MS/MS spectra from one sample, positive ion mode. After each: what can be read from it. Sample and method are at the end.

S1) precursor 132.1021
58.066:4[C3H8N+ (C3H6O2 lost)] 59.074:3 69.071:4 86.097:100[C5H12N+ (CH2O2 lost)] 87.100:3 90.056:46[C3H8NO2+ (C3H6 lost)] 132.102:59[C6H14NO2+ precursor]
What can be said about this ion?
[M+H]+ of C6H13NO2; a weak lead is Leucine, CC(C)CC(N)C(=O)O or something close to it. It comes off at 1.6 min.
Candidates for C6H13NO2 [M+H]+, with the chance of each: Leucine, CC(C)CC(N)C(=O)O 55%; Isoleucine, CCC(C)C(N)C(=O)O 6%; something else 39%

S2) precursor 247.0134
55.055:2 71.050:6[C4H7O+] 82.990:22[H4O3P+] 83.050:18[C5H7O+] 101.060:2 114.066:2 117.010:25 135.021:6[C4H8O3P+] 147.021:9[C5H8O3P+ (H5O4P lost)] 165.031:36[C5H10O4P+ (H3O3P lost)] 183.042:100 229.003:62[C5H11O6P2+ (H2O lost)] 247.013:25[C5H13O7P2+ precursor]
Annotation?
C5H13O7P2+; most likely C5H12O7P2 as [M+H]+. No structure assigned. It comes off at 1.6 min.

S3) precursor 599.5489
58.066:57[C3H8N+] 84.081:2 89.060:2 140.143:39[C9H18N+] 209.150:1 348.287:7 374.302:4 460.412:11 486.428:6 487.423:6[C27H51N8+] 599.548:100[C35H67N8+ precursor]
Best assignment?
Ion formula probably C35H67N8+. It comes off at 1.6 min.
Candidates for C35H66N8 [M+H]+, with the chance of each: CC(C)(C)CC(C)(C)Nc1nc2nc(n1)N(C1CC(C)(C)NC(C)(C)C1)CCCCCCN2C1CC(C)(C)NC(C)(C)C1 16%; Cc1nc(NC2CCCCC2)nc(N(CCCCCCN(C)C2CC(C)(C)NC(C)(C)C2)C2CC(C)(C)NC(C)(C)C2)n1 10%; something else 74%

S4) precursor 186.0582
84.960:6 93.058:4 98.061:9[C5H8NO+ (C3H4OS lost)] 100.076:6[C5H10NO+ (C3H2OS lost)] 106.065:16[C7H8N+ (CH4O2S lost)] 125.107:20 126.091:91[C7H12NO+ (COS lost)] 127.095:11 143.118:13 168.048:4[C8H10NOS+ (H2O lost)] 186.058:100[C8H12NO2S+ precursor]
What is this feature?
Ion formula probably C8H12NO2S+. The call may need more than this one scan. It comes off at 1.6 min.

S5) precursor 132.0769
58.066:3 59.074:2 86.097:41 87.056:4[C3H7N2O+ (CH3NO lost)] 90.055:100[C3H8NO2+ (CH2N2 lost)] 114.066:3 132.077:62[C4H10N3O2+ precursor]
Which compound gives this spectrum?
[M+H]+ of C4H9N3O2, probably Creatine, CN(CC(=O)O)C(=N)N. Likely class: Carboxylic acids and derivatives. It comes off at 1.6 min.
Candidates for C4H9N3O2 [M+H]+, with the chance of each: Creatine, CN(CC(=O)O)C(=N)N 89%; something else 11%

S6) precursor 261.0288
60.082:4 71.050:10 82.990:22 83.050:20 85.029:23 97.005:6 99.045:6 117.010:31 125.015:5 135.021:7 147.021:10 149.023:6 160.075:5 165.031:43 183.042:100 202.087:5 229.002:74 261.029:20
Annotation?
Reads as calcium adduct ion (CaC8H13O7+). It comes off at 1.6 min.

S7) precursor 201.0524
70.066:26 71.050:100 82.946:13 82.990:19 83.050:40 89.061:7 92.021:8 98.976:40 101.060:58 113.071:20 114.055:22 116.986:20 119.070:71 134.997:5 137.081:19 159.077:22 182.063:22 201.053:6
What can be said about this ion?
Fragments with one fitting formula: 137.081 C5H13O4+, 119.070 C5H11O3+, 114.055 C5H8NO2+, 113.071 C5H9N2O+, 101.060 C5H9O2+, 89.061 C4H9O2+, 83.050 C5H7O+, 71.050 C4H7O+. It comes off at 1.6 min.

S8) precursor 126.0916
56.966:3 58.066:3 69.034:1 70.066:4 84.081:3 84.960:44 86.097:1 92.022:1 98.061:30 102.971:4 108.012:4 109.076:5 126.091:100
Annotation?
Ion formula C7H12NO+; adduct and structure open. May be an in-source fragment. It comes off at 1.7 min.

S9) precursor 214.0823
110.072:15[C5H8N3+ histidine immonium] 136.051:51[C6H6N3O+ (C2H6O3 lost)] 168.077:100[C7H10N3O2+ (CH2O2 lost)] 169.081:3 182.056:8[C7H8N3O3+ (CH4O lost)] 214.082:35[C8H12N3O4+ precursor]
What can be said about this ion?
[M+H]+ of C8H11N3O4, probably 3-(1H-imidazol-5-yl)-2-(methoxycarbonylamino)propanoic acid, COC(=O)NC(Cc1cnc[nH]1)C(=O)O. Likely class: Carboxylic acids and derivatives. It comes off at 1.6 min.
Candidates for C8H11N3O4 [M+H]+, with the chance of each: 3-(1H-imidazol-5-yl)-2-(methoxycarbonylamino)propanoic acid, COC(=O)NC(Cc1cnc[nH]1)C(=O)O 75%; something else 25%

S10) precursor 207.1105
58.066:3[C3H8N+] 80.948:2 84.960:13 101.060:2[C5H9O2+] 103.055:2 120.081:41[C8H10N+ (CH6NNaO2 lost)] 125.986:2 134.096:2[C9H12N+ (H4NNaO2 lost)] 143.997:2 146.060:4 146.118:3 147.063:6 149.060:2 165.031:2 166.086:8[C9H12NO2+ (H4NNa lost)] 174.076:3 189.074:8 207.110:100[C9H16N2NaO2+ precursor]
What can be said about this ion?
C9H16N2NaO2+; most likely C9H16N2O2 as [M+Na]+. No structure assigned. This ion alone may not settle the call. It comes off at 1.7 min.

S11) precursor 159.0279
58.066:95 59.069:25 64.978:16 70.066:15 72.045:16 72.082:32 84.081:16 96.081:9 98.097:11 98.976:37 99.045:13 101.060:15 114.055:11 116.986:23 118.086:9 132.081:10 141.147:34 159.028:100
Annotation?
Reads as inorganic or metal-containing ion. This scan alone may not settle the call. It comes off at 1.7 min.

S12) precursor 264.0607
86.097:26[C5H12N+] 204.987:100[C4H7NaO6P+ (C3H9N lost)] 264.060:33[C7H16NNaO6P+ precursor]
Which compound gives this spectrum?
Ion formula probably C7H16NNaO6P+. This ion alone may not settle the call. It comes off at 1.6 min.

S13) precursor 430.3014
58.066:9 59.050:31[C3H7O+] 87.045:12[C4H7O2+] 89.060:100[C4H9O2+] 101.060:5[C5H9O2+] 103.039:5[C4H7O3+] 103.076:18[C5H11O2+] 114.066:7 133.086:45[C6H13O3+] 140.144:4 147.101:17[C7H15O3+] 177.112:9[C8H17O4+] 191.128:10[C9H19O4+] 300.277:12 300.778:5 413.275:40[C19H41O9+ (NH3 lost)] 414.280:4 430.300:8[C19H44NO9+ precursor]
Which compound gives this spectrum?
Ion formula probably C19H44NO9+. It comes off at 1.7 min.

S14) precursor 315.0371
58.066:3 60.082:2 85.029:30[C4H5O2+] 86.032:1 89.060:4[C4H9O2+] 97.005:2 99.044:2[C5H7O2+] 118.987:7[CH5NaO3P+] 133.086:3[C6H13O3+] 140.143:1 189.029:3[C5H11NaO4P+] 219.039:6[C6H13NaO5P+ (CH5O3P lost)] 227.118:1 255.113:1 255.158:2 283.011:14 297.190:2 315.037:100[C7H18NaO8P2+ precursor]
Annotation?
C7H18NaO8P2+; most likely C7H18O8P2 as [M+Na]+. No structure assigned. It comes off at 1.7 min.

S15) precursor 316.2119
62.061:5[C2H8NO+] 81.070:7[C6H9+] 84.081:5[C5H10N+] 102.092:100[C5H12NO+] 103.095:3 115.039:6[C5H7O3+] 123.117:21[C9H15+] 128.107:4 159.065:3 176.091:3 184.169:2 216.123:10 316.211:75[C16H30NO5+ precursor]
Annotation?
C16H30NO5+; most likely C16H29NO5 as [M+H]+. No structure assigned. Likely class: Fatty Acyls. It comes off at 1.6 min.
Candidates for C16H29NO5 [M+H]+, with the chance of each: COC(=O)CCC(=O)OCCN1C(C)(C)CC(O)CC1(C)C 11%; CC1(C)CC(OC(=O)CCCC(=O)O)CC(C)(C)N1CCO (in silico) 3%; COC(=O)CCC(=O)OC1CC(C)(C)N(CCO)C(C)(C)C1 (in silico) 3%; something else 83%

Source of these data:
Source: Homo sapiens
Instrument: Q-Exactive MS
Study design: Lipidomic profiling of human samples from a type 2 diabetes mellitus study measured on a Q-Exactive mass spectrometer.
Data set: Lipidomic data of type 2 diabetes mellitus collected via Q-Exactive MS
